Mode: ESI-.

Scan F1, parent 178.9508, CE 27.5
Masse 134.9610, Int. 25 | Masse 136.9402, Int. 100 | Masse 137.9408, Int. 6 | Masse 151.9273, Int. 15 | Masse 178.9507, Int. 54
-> Reads as inorganic or metal-containing ion.

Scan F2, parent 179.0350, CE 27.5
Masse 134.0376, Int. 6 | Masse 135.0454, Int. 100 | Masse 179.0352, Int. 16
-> [M-H]- of C9H8O4, probably Caffeic acid, O=C(O)C=Cc1ccc(O)c(O)c1. Likely class: Cinnamic acids and derivatives.
Fragment ions: 135.0454 = C8H7O2- (loss of CO2) | 179.0352 = C9H7O4- precursor
Ranked candidates for C9H8O4 [M-H]-: 0.87 Caffeic acid, O=C(O)C=Cc1ccc(O)c(O)c1 | 0.13 other

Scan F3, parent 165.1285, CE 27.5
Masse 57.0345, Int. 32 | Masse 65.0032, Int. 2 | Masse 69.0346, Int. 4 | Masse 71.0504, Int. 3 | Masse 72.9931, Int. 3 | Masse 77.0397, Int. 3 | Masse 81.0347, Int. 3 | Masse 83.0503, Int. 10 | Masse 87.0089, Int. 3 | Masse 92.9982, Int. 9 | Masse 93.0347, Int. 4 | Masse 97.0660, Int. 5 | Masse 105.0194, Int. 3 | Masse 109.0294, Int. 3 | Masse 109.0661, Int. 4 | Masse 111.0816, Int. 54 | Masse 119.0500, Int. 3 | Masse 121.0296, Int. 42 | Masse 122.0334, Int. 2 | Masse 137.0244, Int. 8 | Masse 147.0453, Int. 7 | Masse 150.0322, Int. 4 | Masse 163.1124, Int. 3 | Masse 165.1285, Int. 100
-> Likely formula C11H18O ([M-H]-, ion C11H17O-).
Fragment ions: 57.0345 = C3H5O- (loss of C8H12) | 65.0032 = C4HO- (loss of C7H16) | 69.0346 = C4H5O- (loss of C7H12) | 71.0504 = C4H7O- (loss of C7H10) | 77.0397 = C6H5- (loss of C5H12O) | 81.0347 = C5H5O- (loss of C6H12) | 83.0503 = C5H7O- (loss of C6H10) | 93.0347 = C6H5O- (loss of C5H12) | 97.0660 = C6H9O- (loss of C5H8) | 109.0661 = C7H9O- (loss of C4H8) | 111.0816 = C7H11O- (loss of C4H6) | 165.1285 = C11H17O- precursor

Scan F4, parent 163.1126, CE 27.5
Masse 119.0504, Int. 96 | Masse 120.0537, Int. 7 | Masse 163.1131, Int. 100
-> Ion formula probably C11H15O-. The call may need more than this one scan.
Fragment ions: 119.0504 = C8H7O- (loss of C3H8) | 163.1131 = C11H15O- precursor

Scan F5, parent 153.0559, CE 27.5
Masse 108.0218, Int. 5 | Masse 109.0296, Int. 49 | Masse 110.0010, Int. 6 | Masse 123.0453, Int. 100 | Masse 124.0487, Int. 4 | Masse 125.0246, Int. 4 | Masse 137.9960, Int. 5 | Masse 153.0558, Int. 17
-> Tentatively Hydroxytyrosol, OCCc1ccc(O)c(O)c1 (C8H10O3, [M-H]-).
Fragment ions: 109.0296 = C6H5O2- (loss of C2H4O) | 123.0453 = C7H7O2- (loss of CH2O) | 125.0246 = C6H5O3- (loss of C2H4) | 153.0558 = C8H9O3- precursor
Ranked candidates for C8H10O3 [M-H]-: 0.67 Hydroxytyrosol, OCCc1ccc(O)c(O)c1 | 0.06 5-hydroxy-2-oxabicyclo[3.3.1]non-7-en-6-one, O=C1C=CC2CC1(O)CCO2 | 0.04 4-hydroxy-4-(2-hydroxyethyl)cyclohexa-2,5-dien-1-one, O=C1C=CC(O)(CCO)C=C1 | 0.23 other

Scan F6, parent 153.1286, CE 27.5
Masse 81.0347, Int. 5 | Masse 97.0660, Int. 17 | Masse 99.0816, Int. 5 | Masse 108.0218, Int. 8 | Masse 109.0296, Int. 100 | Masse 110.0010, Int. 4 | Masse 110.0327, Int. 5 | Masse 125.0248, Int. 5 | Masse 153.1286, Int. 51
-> Likely formula C10H18O ([M-H]-, ion C10H17O-). Much of the strong signal is not assigned to this ion.

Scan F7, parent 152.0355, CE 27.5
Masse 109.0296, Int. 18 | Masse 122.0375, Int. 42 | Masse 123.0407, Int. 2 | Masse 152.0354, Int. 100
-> Composition C7H6NO3-; not identified further.

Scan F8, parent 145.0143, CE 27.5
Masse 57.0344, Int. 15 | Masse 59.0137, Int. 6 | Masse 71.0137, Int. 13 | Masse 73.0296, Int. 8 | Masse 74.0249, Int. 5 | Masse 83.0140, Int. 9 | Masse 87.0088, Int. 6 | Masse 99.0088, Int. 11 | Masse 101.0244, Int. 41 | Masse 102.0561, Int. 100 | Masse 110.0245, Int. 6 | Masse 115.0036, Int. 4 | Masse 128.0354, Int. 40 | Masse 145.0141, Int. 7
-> Composition C5H5O5-; not identified further. Much of the strong signal is not assigned to this ion.

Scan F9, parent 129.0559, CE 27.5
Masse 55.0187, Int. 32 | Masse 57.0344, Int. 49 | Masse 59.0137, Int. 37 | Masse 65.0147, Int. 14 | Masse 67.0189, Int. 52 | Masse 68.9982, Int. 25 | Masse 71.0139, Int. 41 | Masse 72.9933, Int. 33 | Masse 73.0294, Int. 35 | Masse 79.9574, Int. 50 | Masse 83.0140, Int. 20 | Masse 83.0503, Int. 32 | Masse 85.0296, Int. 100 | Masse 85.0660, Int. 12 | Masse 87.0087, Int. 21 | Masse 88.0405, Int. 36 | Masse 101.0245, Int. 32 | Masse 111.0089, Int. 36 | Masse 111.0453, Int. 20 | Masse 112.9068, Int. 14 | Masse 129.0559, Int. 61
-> Ion formula probably C6H9O3-. The call may need more than this one scan.
Fragment ions: 55.0187 = C3H3O- (loss of C3H6O2) | 57.0344 = C3H5O- (loss of C3H4O2) | 59.0137 = C2H3O2- (loss of C4H6O) | 67.0189 = C4H3O- (loss of C2H6O2) | 68.9982 = C3HO2- (loss of C3H8O) | 71.0139 = C3H3O2- (loss of C3H6O) | 72.9933 = C2HO3- (loss of C4H8) | 73.0294 = C3H5O2- (loss of C3H4O) | 83.0140 = C4H3O2- (loss of C2H6O) | 83.0503 = C5H7O- (loss of CH2O2) | 85.0296 = C4H5O2- (loss of C2H4O) | 85.0660 = C5H9O- (loss of CO2) | 87.0087 = C3H3O3- (loss of C3H6) | 101.0245 = C4H5O3- (loss of C2H4) | 111.0453 = C6H7O2- (loss of H2O) | 129.0559 = C6H9O3- precursor

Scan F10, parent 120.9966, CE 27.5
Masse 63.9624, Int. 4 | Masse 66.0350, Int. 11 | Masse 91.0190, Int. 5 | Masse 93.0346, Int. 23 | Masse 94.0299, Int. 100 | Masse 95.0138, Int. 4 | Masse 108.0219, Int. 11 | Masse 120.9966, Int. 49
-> Not annotated.

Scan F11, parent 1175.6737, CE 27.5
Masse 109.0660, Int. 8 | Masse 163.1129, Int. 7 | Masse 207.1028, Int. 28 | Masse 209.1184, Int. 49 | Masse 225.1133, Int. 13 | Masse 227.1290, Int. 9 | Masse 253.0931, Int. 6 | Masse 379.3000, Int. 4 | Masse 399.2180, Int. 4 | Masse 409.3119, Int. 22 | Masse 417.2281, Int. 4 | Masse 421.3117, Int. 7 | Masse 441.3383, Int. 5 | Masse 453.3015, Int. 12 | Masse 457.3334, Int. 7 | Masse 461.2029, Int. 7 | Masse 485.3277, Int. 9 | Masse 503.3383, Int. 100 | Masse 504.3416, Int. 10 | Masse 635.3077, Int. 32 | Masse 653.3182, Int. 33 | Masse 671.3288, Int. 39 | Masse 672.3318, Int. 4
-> Small ions: 163.1129 C11H15O-, 109.0660 C7H9O-.

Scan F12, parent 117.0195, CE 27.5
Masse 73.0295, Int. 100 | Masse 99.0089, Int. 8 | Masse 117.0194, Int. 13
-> [M-H]- of C4H6O4, probably Succinic acid, O=C(O)CCC(=O)O.
Fragment ions: 73.0295 = C3H5O2- (loss of CO2) | 99.0089 = C4H3O3- (loss of H2O) | 117.0194 = C4H5O4- precursor
Ranked candidates for C4H6O4 [M-H]-: 0.73 Succinic acid, O=C(O)CCC(=O)O | 0.27 other

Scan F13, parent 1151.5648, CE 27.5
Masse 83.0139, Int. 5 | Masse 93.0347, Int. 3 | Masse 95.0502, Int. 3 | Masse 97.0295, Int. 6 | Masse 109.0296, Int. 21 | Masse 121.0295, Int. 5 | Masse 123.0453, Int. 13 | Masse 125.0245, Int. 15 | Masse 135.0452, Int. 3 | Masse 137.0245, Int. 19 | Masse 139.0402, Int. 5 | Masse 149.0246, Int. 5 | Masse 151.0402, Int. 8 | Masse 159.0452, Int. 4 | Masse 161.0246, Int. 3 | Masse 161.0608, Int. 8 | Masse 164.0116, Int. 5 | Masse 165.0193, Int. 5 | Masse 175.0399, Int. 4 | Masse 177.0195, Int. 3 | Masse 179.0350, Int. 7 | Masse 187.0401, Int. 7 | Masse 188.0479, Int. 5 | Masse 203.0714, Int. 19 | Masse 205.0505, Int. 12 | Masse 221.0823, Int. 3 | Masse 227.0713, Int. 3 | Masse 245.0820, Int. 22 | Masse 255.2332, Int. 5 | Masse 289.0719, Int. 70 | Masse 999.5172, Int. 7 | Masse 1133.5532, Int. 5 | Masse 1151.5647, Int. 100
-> Small ions: 165.0193 C8H5O4-, 139.0402 C7H7O3-, 125.0245 C6H5O3-, 123.0453 C7H7O2-, 109.0296 C6H5O2-, 97.0295 C5H5O2-, 83.0139 C4H3O2-.

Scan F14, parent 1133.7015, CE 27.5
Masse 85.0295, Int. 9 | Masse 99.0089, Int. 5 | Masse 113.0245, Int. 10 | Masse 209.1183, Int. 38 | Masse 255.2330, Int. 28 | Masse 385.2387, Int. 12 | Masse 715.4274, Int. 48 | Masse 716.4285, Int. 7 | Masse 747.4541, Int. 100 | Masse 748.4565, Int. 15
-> Small ions: 113.0245 C5H5O3-, 99.0089 C4H3O3-, 85.0295 C4H5O2-.

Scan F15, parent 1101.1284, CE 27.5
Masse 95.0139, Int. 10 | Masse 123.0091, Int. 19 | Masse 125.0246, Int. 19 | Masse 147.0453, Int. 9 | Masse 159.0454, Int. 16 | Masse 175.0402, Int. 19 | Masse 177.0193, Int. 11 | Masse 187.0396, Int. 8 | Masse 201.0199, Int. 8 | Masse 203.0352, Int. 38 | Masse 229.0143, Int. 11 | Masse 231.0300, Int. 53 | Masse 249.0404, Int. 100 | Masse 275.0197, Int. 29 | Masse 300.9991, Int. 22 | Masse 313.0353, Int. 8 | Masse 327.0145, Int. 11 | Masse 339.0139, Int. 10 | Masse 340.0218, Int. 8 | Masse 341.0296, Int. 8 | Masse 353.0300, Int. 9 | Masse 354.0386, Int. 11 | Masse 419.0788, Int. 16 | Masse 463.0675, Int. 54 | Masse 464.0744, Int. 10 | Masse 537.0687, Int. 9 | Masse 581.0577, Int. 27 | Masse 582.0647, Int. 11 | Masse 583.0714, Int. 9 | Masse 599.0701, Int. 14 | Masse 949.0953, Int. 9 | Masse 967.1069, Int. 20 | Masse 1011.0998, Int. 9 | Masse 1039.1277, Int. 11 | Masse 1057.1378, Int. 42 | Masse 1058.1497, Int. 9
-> Small ions: 125.0246 C6H5O3-, 95.0139 C5H3O2-.

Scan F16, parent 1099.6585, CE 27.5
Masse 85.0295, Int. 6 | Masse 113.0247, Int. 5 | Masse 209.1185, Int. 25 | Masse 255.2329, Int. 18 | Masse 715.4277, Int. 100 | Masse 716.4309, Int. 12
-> Small ions: 113.0247 C5H5O3-, 85.0295 C4H5O2-.

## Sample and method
Study organism: Syzygium hancei
Instrument: Q Exactive
Title: Reference metabolome of Syzygium hancei, several tissues, redundant spectra removed
